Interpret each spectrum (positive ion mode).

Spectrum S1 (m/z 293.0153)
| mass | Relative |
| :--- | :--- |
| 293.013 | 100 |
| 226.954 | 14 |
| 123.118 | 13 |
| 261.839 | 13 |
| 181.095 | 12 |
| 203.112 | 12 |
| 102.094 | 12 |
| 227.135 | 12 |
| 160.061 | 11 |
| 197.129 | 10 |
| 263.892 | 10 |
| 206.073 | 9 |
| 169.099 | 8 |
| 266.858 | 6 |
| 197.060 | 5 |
The ion is C9H10N4NaO2S2+. This ion alone may not settle the call. It comes off at 2.5 min.

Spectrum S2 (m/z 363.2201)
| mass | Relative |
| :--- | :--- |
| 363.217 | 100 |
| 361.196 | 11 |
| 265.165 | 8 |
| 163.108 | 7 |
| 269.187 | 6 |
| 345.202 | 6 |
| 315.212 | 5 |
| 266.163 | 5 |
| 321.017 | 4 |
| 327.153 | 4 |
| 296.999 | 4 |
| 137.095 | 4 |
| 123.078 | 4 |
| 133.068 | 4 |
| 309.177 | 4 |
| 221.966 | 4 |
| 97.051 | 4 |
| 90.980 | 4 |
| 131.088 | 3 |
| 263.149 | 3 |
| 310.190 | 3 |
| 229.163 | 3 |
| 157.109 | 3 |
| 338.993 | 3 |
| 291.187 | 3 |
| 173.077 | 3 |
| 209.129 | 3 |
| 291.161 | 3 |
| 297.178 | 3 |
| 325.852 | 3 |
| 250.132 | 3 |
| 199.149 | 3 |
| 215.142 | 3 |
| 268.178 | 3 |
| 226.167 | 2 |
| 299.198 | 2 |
Best ion formula, uncertain: C21H31O5+. This scan alone may not settle the call. It comes off at 3.1 min.

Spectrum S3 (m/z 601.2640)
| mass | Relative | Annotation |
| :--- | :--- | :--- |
| 601.271 | 100 | precursor |
| 301.120 | 34 |  |
| 301.153 | 27 |  |
| 299.140 | 17 |  |
| 255.110 | 15 |  |
| 285.125 | 14 |  |
| 300.150 | 12 | C20H18N3+ |
| 406.154 | 9 | C26H20N3O2+ |
| 241.130 | 8 |  |
| 368.765 | 8 |  |
| 288.941 | 8 |  |
| 342.968 | 7 |  |
| 225.073 | 7 |  |
| 228.119 | 7 | C6H18N3O6+ |
| 326.862 | 7 |  |
| 355.073 | 7 | C21H11N2O4+ |
| 224.110 | 7 |  |
| 498.868 | 7 |  |
| 189.103 | 7 | C11H13N2O+ |
| 554.987 | 7 |  |
| 195.013 | 6 |  |
| 210.099 | 6 |  |
| 532.130 | 6 |  |
| 253.127 | 6 |  |
| 388.884 | 6 |  |
| 414.871 | 6 |  |
| 432.976 | 6 |  |
| 558.029 | 6 |  |
| 393.155 | 5 |  |
| 200.955 | 5 |  |
| 302.113 | 5 | C15H16N3O4+ |
| 402.845 | 5 |  |
| 470.869 | 5 |  |
| 275.065 | 5 |  |
| 452.874 | 5 |  |
| 367.025 | 4 |  |
Best ion formula, uncertain: C33H37N4O7+. This scan alone may not settle the call. Confidence 0.69. It comes off at 2.9 min.

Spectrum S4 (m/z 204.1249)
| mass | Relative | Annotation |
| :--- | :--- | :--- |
| 204.124 | 100 | precursor |
| 145.050 | 21 | C6H9O4+ loss of C3H9N |
| 85.029 | 7 | C4H5O2+ |
| 118.077 | 4 |  |
| 177.085 | 4 |  |
| 116.073 | 4 |  |
Best ion formula, uncertain: C9H18NO4+. This scan alone may not settle the call. Confidence 0.89. It comes off at 0.4 min.

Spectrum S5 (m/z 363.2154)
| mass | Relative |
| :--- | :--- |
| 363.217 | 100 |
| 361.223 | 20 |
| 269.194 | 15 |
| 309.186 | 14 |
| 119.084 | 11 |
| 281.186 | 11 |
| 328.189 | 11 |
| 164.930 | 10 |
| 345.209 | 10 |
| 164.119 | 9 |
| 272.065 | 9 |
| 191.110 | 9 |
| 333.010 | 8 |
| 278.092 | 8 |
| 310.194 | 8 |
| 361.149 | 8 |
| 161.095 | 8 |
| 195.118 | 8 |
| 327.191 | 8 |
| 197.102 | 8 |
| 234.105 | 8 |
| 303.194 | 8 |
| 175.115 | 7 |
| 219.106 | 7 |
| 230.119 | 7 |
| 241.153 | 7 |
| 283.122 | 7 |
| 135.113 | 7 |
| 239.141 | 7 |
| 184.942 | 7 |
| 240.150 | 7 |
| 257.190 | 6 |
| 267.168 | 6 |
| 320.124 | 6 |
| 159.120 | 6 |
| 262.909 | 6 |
Best ion formula, uncertain: C21H31O5+. It comes off at 3.1 min.

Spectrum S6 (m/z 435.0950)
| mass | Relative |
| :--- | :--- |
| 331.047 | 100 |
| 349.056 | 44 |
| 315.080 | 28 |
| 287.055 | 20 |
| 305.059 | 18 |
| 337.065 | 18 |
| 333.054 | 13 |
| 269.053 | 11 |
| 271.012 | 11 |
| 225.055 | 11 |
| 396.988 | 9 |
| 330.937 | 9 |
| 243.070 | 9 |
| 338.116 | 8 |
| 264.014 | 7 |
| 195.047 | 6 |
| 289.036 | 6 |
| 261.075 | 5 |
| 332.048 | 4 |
Formula candidates: C21H20N2NaO5S+ (score 0.08, explains 92%). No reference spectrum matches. It comes off at 0.4 min.

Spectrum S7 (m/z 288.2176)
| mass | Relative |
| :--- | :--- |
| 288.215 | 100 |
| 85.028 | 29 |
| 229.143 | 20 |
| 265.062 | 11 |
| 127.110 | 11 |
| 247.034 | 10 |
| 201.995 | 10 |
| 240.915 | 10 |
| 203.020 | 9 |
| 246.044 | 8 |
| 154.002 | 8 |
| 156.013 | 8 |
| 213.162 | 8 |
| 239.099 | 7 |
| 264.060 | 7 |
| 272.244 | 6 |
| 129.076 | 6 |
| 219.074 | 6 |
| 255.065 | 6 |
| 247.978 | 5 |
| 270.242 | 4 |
The ion is C15H30NO4+. It comes off at 3.1 min.

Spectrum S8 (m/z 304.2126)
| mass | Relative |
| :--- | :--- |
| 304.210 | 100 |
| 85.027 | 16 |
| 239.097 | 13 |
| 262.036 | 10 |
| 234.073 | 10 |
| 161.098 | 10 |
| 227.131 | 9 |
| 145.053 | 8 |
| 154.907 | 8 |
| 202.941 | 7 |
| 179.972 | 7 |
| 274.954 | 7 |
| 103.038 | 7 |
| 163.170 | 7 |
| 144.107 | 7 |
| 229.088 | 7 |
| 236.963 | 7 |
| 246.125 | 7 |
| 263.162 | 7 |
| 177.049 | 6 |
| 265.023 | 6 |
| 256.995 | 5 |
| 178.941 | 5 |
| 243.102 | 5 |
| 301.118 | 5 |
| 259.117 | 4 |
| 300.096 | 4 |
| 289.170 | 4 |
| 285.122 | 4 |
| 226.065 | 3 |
The ion is C15H30NO5+. This scan alone may not settle the call. It comes off at 2.7 min.

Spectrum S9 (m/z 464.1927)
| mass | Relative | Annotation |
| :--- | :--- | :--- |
| 288.163 | 100 | C17H22NO3+ |
| 464.196 | 68 | precursor |
| 289.166 | 50 | C14H25O6+ |
| 203.073 | 17 |  |
| 254.920 | 12 |  |
| 358.881 | 11 |  |
| 396.992 | 11 |  |
| 303.062 | 10 |  |
| 380.100 | 10 | C17H18NO9+ loss of C6H12 |
| 288.133 | 10 |  |
| 233.117 | 9 | C14H17O3+ |
| 137.055 | 8 |  |
| 362.880 | 8 |  |
| 304.868 | 8 |  |
| 461.136 | 7 |  |
| 288.065 | 7 |  |
| 423.108 | 7 |  |
| 419.172 | 7 | C22H27O8+ loss of CH3NO |
| 429.203 | 7 |  |
| 136.924 | 6 |  |
| 270.932 | 6 |  |
| 328.004 | 6 |  |
| 333.095 | 6 | C17H17O7+ |
| 361.169 | 6 | C20H25O6+ |
| 376.829 | 6 |  |
| 424.219 | 6 |  |
| 290.829 | 6 |  |
| 401.835 | 6 |  |
| 431.216 | 6 |  |
| 459.139 | 6 |  |
| 285.194 | 6 |  |
| 437.218 | 6 |  |
| 389.156 | 5 | C21H25O7+ loss of C2H5NO2 |
| 434.276 | 5 |  |
| 393.091 | 4 |  |
C23H30NO9+; most likely C23H29NO9 as [M+H]+. No structure assigned. This scan alone may not settle the call. Confidence 0.91. It comes off at 3.0 min.
Possible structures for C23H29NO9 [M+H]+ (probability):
COc1cc(C=CC=CC(=O)N2CCCCC2)ccc1OC1OC(C(=O)O)C(O)C(O)C1O (in silico) (19%)
COc1ccc(C=CC=CC(=O)N2CCCCC2)cc1OC1OC(C(=O)O)C(O)C(O)C1O (in silico) (3%)
none of these (78%)

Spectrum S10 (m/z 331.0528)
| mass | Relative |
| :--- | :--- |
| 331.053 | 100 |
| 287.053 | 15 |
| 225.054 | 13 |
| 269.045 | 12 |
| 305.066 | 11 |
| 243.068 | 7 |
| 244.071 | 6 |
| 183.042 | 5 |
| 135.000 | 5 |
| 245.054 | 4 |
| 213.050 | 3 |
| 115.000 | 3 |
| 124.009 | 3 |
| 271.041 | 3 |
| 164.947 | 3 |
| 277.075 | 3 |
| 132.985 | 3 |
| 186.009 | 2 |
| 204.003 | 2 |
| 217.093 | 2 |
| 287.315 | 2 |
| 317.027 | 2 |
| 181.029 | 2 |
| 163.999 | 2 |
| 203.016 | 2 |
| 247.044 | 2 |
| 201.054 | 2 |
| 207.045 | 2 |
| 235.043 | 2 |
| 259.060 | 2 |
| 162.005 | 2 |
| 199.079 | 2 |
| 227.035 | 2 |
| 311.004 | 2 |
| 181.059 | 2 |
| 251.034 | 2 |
Best ion formula, uncertain: C10H16KN2O8+. This ion alone may not settle the call. It comes off at 0.3 min.

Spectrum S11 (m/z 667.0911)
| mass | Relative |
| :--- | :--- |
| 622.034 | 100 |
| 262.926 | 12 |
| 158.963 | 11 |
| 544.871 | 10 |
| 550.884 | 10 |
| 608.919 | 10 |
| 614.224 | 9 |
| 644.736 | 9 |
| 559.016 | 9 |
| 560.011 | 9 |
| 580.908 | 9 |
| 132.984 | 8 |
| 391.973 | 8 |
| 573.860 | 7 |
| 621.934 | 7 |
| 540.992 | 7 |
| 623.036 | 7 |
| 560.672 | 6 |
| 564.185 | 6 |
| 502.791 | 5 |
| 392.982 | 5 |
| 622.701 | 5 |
Neutral losses: C2H7N to 622.034. No formula scored well. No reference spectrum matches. It comes off at 0.9 min.

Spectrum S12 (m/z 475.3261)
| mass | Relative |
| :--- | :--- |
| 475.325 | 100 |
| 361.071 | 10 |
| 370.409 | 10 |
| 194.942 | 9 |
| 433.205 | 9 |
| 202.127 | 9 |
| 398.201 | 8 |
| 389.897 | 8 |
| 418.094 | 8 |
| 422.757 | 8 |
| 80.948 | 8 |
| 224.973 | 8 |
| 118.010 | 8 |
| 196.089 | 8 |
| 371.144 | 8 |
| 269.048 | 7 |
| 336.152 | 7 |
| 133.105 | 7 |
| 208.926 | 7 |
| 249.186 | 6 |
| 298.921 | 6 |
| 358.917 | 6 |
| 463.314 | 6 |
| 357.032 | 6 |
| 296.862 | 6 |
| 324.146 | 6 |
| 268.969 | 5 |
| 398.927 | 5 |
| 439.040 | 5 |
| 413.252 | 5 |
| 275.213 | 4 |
The ion is C24H44N4NaO4+. This ion alone may not settle the call. It comes off at 2.7 min.

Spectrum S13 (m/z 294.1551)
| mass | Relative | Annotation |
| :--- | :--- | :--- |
| 160.061 | 100 | C6H10NO4+ |
| 132.065 | 32 | C5H10NO3+ |
| 161.064 | 6 |  |
| 247.093 | 4 |  |
| 114.055 | 4 |  |
| 276.144 | 3 |  |
C12H24NO7+; most likely C12H23NO7 as [M+H]+. No structure assigned. Likely class: Carboxylic acids and derivatives. Confidence 0.77. It comes off at 0.4 min.

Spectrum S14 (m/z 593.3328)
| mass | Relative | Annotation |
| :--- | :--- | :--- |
| 593.333 | 100 | precursor |
| 343.167 | 86 |  |
| 591.317 | 82 |  |
| 344.173 | 51 |  |
| 345.172 | 25 |  |
| 468.250 | 13 |  |
| 469.260 | 13 | C28H37O6+ |
| 466.239 | 10 |  |
| 467.243 | 5 |  |
| 346.178 | 4 |  |
| 528.514 | 3 |  |
C33H45N4O6+; most likely C33H44N4O6 as [M+H]+. No structure assigned. Confidence 0.84. It comes off at 3.1 min.
Possible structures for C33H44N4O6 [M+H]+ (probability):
CCC1=C(C)C(=O)NC1CC1=NC(=Cc2[nH]c(CC3NC(=O)C(CC)C3C)c(C)c2CCC(=O)O)C(CCC(=O)O)=C1C (in silico) (12%)
CCC=C(C)C(Cc1[nH]c(C=C2N=C(CC3NC(=O)C(C)=C3CC)C(C)=C2CCC(=O)O)c(CCC(=O)O)c1C)NC=O (4%)
none of these (84%)

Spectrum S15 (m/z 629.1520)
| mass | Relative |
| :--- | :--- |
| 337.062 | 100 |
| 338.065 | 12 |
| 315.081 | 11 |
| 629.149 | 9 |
Formula candidates: C30H29O15+ (score 0.33, explains 95%). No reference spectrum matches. It comes off at 0.3 min.

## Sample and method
Sample origin: Homo sapiens
Mass spectrometer: maXis
Preparation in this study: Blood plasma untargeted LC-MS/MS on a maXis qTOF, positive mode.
Method: LC-MS/MS positive mode maXis
Time: 000 min after dosing
Material: blood plasma
Treatment: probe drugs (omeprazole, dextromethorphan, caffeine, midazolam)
Clinical group: after antibiotics
Data set: INN - Drug Metabolism Blood
